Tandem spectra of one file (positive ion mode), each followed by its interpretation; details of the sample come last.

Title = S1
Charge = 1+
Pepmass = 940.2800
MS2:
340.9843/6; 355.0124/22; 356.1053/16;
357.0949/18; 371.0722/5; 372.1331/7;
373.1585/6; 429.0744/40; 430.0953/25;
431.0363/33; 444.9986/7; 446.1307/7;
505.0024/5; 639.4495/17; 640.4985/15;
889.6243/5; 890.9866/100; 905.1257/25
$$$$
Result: Likely siloxane background ion. This scan alone may not settle the call. Eluted at 20.5 min.

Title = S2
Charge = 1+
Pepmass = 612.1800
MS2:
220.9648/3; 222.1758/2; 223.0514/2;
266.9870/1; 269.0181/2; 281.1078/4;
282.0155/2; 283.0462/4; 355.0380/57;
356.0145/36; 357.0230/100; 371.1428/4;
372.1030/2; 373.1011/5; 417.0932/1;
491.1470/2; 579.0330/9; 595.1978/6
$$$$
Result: Likely siloxane background ion. This scan alone may not settle the call. Eluted at 20.6 min.

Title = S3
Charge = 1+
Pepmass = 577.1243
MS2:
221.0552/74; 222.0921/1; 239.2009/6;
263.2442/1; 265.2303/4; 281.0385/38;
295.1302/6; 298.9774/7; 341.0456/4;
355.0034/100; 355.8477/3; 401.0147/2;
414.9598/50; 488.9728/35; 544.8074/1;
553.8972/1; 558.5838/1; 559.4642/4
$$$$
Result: Likely siloxane background ion. This scan alone may not settle the call. Eluted at 20.4 min.

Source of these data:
Organism or sample type: Homo sapiens
Acquired on: LTQ Velos ETD
Study design: Cerebrospinal fluid from patients with undiagnosed diseases, their relatives and a reference population of people with no known metabolic disease was analysed by lipidomics and metabolomics. Each patient is compared against the reference population to find outlying metabolites and lipids.
Method: LC-MS/MS lipidomics, positive mode
Material: cerebrospinal fluid
Clinical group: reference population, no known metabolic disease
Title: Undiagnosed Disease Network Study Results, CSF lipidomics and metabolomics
